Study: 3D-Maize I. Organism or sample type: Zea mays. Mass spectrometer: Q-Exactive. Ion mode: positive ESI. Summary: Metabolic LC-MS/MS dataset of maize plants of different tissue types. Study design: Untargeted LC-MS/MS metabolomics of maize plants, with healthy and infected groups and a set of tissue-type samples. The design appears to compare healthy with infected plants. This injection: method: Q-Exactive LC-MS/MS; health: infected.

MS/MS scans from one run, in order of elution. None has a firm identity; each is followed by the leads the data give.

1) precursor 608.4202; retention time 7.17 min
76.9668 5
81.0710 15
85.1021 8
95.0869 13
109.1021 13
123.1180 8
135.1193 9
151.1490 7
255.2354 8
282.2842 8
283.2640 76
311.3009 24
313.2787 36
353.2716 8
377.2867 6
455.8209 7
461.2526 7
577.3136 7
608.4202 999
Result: Best ion formula, uncertain: C36H60NNaO3P+. This ion alone may not settle the call.

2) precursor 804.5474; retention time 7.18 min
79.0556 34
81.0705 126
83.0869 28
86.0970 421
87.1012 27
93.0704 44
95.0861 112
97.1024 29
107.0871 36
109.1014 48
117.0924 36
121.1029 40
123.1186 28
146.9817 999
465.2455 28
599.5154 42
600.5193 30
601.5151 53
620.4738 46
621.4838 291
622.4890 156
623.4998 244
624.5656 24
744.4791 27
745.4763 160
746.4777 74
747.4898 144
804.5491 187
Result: Tentatively the lipid PC 36:4 (C44H80NO8P, [M+Na]+).
Annotated peaks: 804.5491 precursor; 745.4763 C41H71NaO8P+; 146.9817 C2H5NaO4P+; 109.1014 C8H13+; 95.0861 C7H11+; 93.0704 C7H9+; 86.0970 C5H12N+; 81.0705 C6H9+

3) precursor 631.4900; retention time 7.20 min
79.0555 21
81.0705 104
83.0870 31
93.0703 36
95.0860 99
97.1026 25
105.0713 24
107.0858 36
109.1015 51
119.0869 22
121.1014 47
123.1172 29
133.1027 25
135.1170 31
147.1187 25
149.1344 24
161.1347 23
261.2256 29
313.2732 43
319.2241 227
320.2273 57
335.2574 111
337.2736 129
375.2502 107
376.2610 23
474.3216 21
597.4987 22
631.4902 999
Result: Best ion formula, uncertain: C37H68NaO6+.
Annotated peaks: 631.4902 precursor; 375.2502 C21H36NaO4+; 337.2736 C21H37O3+; 319.2241 C18H32NaO3+; 313.2732 C19H37O3+; 135.1170 C10H15+; 123.1172 C9H15+; 121.1014 C9H13+; 109.1015 C8H13+; 107.0858 C8H11+; 95.0860 C7H11+; 93.0703 C7H9+; 81.0705 C6H9+

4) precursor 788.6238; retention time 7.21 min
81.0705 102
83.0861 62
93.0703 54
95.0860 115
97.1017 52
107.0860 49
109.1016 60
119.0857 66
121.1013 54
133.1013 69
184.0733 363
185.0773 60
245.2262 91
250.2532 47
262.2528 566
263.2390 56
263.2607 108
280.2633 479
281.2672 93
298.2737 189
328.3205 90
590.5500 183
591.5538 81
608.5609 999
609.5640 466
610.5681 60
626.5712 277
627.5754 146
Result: Losses from the precursor: C6H10O5 to 626.5712, C6H12O6 to 608.5609. Fragments with one fitting formula: 133.1013 C10H13+, 121.1013 C9H13+, 119.0857 C9H11+, 109.1016 C8H13+, 97.1017 C7H13+, 95.0860 C7H11+, 93.0703 C7H9+, 83.0861 C6H11+, 81.0705 C6H9+. No formula scored well. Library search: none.

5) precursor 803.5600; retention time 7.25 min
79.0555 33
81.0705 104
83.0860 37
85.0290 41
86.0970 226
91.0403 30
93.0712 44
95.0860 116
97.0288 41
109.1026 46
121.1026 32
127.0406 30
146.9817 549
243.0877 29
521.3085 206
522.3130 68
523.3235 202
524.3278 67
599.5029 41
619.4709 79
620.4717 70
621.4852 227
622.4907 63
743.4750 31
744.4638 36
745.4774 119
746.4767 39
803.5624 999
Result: Fragments with one fitting formula: 97.0288 C5H5O2+, 95.0860 C7H11+, 86.0970 C5H12N+, 85.0290 C4H5O2+, 83.0860 C6H11+, 81.0705 C6H9+. No formula scored well. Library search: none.

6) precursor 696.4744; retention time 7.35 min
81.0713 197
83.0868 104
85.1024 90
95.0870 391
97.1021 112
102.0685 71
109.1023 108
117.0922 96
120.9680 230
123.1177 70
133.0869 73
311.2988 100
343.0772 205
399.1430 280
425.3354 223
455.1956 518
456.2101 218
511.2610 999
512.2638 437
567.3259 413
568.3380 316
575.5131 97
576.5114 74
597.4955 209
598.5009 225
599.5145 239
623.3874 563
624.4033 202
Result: Best ion formula, uncertain: C42H67NO5P+. This ion alone may not settle the call.

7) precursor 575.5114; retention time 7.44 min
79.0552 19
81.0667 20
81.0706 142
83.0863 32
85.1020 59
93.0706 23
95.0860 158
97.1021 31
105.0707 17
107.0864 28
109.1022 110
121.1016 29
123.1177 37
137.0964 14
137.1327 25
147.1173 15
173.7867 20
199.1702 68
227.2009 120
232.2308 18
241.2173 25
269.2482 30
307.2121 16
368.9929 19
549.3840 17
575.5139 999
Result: Fragments with one fitting formula: 147.1173 C11H15+, 137.1327 C10H17+, 137.0964 C9H13O+, 123.1177 C9H15+, 121.1016 C9H13+, 107.0864 C8H11+, 105.0707 C8H9+, 95.0860 C7H11+, 93.0706 C7H9+, 85.1020 C6H13+, 83.0863 C6H11+, 81.0706 C6H9+. No formula scored well. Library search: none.

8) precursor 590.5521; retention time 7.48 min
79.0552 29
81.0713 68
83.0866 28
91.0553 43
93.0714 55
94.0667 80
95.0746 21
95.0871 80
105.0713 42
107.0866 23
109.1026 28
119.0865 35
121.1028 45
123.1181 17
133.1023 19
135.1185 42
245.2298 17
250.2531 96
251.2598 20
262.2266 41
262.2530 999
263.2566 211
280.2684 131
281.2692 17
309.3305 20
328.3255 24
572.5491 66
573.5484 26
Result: Candidate ion formulas, none certain: C38H72NO3+ 0.13. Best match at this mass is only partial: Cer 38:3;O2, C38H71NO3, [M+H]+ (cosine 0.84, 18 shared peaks).

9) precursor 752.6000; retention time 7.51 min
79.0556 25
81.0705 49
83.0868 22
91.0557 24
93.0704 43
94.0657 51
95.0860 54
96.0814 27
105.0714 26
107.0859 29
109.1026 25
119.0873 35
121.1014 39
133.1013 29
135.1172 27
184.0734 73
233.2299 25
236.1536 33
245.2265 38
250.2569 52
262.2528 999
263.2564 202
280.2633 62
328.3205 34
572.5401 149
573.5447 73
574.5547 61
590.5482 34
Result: Tentatively the lipid HexCer 38:3;O2 (C44H81NO8, [M+H]+).
Annotated peaks: 574.5547 C38H72NO2+; 572.5401 C38H70NO2+; 280.2633 C18H34NO+; 262.2528 C18H32N+; 95.0860 C7H11+; 94.0657 C6H8N+; 93.0704 C7H9+; 81.0705 C6H9+

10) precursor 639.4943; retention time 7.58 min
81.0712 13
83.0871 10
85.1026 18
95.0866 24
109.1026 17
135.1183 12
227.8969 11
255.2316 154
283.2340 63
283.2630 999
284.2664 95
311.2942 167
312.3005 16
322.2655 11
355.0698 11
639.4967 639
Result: Likely 2-[2-[2-(2-dodecoxyethoxy)ethoxy]ethoxy]ethyl hexadecanoate, CCCCCCCCCCCCCCCC(=O)OCCOCCOCCOCCOCCCCCCCCCCCC or a close isomer (C36H72O6, [M+K]+).
Annotated peaks: 639.4967 precursor; 311.2942 C20H39O2+; 283.2630 C18H35O2+; 255.2316 C16H31O2+

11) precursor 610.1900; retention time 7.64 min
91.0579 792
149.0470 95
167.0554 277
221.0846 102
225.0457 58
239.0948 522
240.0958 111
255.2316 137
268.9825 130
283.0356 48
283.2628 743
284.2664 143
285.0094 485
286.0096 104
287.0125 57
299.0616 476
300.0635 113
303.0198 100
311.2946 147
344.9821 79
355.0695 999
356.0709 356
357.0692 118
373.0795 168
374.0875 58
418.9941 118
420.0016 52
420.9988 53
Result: Reads as siloxane background ion.

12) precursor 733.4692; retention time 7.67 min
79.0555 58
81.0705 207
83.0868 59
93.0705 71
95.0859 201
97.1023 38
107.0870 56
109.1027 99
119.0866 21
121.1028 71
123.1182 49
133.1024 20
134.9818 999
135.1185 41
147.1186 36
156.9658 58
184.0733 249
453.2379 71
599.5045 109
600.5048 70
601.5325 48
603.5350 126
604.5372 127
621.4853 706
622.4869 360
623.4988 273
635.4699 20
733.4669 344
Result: Fragments with one fitting formula: 95.0859 C7H11+, 93.0705 C7H9+, 81.0705 C6H9+. No formula scored well. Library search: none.

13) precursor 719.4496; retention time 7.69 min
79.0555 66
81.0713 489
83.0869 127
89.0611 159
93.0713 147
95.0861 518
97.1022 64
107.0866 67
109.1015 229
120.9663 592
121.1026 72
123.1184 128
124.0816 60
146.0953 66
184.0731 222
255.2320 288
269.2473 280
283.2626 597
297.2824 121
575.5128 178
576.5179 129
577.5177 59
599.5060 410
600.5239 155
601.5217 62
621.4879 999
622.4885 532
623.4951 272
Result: Fragments with one fitting formula: 109.1015 C8H13+, 95.0861 C7H11+. No formula scored well. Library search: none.

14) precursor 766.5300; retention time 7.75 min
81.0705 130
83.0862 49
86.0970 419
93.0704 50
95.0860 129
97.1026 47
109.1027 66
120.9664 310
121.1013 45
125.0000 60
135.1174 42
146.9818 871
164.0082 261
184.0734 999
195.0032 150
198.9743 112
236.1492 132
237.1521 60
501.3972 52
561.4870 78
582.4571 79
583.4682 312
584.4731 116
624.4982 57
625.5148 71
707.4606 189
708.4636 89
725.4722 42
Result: Fragments with one fitting formula: 95.0860 C7H11+, 86.0970 C5H12N+, 81.0705 C6H9+. No formula scored well. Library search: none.

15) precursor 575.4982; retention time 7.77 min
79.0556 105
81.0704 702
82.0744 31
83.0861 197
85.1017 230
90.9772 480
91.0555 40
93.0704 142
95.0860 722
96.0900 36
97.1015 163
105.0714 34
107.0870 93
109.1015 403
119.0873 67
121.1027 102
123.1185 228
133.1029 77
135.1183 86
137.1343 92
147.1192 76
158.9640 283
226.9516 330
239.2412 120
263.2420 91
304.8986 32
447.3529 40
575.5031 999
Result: Fragments with one fitting formula: 109.1015 C8H13+, 97.1015 C7H13+, 95.0860 C7H11+, 93.0704 C7H9+, 85.1017 C6H13+, 83.0861 C6H11+, 81.0704 C6H9+. No formula scored well. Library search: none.

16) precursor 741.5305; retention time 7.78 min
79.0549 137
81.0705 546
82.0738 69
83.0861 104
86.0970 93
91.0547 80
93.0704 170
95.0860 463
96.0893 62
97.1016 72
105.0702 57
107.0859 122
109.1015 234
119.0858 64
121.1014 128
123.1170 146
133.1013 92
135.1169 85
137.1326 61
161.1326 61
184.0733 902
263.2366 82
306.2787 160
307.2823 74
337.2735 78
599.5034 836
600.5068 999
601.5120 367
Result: Fragments with one fitting formula: 161.1326 C12H17+, 137.1326 C10H17+, 135.1169 C10H15+, 133.1013 C10H13+, 123.1170 C9H15+, 121.1014 C9H13+, 119.0858 C9H11+, 109.1015 C8H13+, 107.0859 C8H11+, 105.0702 C8H9+, 97.1016 C7H13+, 95.0860 C7H11+, 93.0704 C7H9+, 91.0547 C7H7+, 86.0970 C5H12N+, 83.0861 C6H11+, 81.0705 C6H9+, 79.0549 C6H7+. No formula scored well. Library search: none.

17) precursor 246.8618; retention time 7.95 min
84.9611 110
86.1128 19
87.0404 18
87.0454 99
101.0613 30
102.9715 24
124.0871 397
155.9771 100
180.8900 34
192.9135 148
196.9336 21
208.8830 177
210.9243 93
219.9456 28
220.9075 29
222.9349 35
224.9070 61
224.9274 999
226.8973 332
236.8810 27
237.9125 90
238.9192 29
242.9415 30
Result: Reads as inorganic or metal-containing ion.

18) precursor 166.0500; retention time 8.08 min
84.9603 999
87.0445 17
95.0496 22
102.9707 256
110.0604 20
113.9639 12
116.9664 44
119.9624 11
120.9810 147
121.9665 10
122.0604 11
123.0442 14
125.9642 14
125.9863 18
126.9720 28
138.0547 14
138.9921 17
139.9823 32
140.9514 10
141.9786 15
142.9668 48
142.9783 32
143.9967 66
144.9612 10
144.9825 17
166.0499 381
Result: Reads as metal adduct ion.

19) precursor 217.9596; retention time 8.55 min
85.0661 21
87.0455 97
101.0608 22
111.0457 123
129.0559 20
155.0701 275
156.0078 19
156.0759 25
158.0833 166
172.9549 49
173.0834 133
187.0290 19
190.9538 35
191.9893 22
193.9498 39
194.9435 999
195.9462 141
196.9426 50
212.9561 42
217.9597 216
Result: Reads as inorganic or metal-containing ion.
